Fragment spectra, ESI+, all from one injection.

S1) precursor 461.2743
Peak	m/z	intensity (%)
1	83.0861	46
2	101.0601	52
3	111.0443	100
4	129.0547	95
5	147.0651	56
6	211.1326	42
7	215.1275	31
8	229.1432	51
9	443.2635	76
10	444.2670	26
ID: Losses from the precursor: H2O to 443.2635. Peaks explained: 129.0547 C6H9O3+, 111.0443 C6H7O2+. C23H41O9+; most likely C23H40O9 as [M+H]+. No structure assigned. (p = 0.86). Elutes at 278 s.

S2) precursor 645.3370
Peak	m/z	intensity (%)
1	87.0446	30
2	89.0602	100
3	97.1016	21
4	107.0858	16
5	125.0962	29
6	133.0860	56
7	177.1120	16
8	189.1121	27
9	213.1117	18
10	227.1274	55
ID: By mass alone: 97.1016 C7H13+, 89.0602 C4H9O2+, 87.0446 C4H7O2+. Commonly read as 89.0602 (polyethylene glycol unit), though other structures fit. Tentative formulas, best first: C34H49N2O10+ 0.09. Elutes at 278 s.

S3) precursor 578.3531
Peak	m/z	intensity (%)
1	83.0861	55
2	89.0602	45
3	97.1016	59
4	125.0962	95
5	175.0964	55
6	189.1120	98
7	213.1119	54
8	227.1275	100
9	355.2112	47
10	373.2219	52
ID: Main product ions: 227.1275 C12H19O4+, 189.1120 C9H17O4+. Tentative composition C28H52NO11+. Elutes at 279 s.

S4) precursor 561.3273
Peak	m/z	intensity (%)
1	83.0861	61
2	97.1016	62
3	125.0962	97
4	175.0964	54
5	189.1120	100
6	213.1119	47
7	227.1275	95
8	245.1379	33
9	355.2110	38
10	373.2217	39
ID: Fragments: 227.1275 C12H19O4+, 189.1120 C9H17O4+, 125.0962 C8H13O+, 97.1016 C7H13+. Tentative composition C28H49O11+. Elutes at 280 s.

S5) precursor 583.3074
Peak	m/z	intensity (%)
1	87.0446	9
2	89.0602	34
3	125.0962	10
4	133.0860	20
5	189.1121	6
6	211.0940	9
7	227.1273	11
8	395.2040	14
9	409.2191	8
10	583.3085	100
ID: By mass alone: 89.0602 C4H9O2+, 87.0446 C4H7O2+. Commonly read as 89.0602 (polyethylene glycol unit), though other structures fit. Elutes at 280 s.

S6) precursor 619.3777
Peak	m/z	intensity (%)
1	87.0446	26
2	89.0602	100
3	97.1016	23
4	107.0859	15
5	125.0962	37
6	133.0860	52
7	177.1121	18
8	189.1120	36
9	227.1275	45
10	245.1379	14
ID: Tentative composition C30H55N2O11+. Another ion of the same compound would help confirm this. (p = 0.62). Elutes at 280 s.

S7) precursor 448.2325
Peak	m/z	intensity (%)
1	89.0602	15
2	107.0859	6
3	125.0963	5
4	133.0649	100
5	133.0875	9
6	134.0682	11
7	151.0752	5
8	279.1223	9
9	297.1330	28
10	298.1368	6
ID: C24H34NO7+; most likely C24H30O7 as [M+NH4]+. No structure assigned. This scan alone may not settle the call. (p = 0.73). Elutes at 280 s.

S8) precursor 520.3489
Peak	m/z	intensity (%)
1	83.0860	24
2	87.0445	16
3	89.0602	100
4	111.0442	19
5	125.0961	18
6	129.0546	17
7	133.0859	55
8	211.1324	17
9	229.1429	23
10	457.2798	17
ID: By mass alone: 111.0442 C6H7O2+, 89.0602 C4H9O2+, 83.0860 C6H11+. Commonly read as 89.0602 (polyethylene glycol unit), though other structures fit. Tentative formulas, best first: C26H50NO9+ 0.40. Elutes at 281 s.

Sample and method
Source given for the study: environmental samples
Instrument: Q Exactive
Study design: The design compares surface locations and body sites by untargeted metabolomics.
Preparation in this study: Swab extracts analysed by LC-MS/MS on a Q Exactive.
Sample: area: driver; material: car surface swab
Project: MS Human habitat Group 3
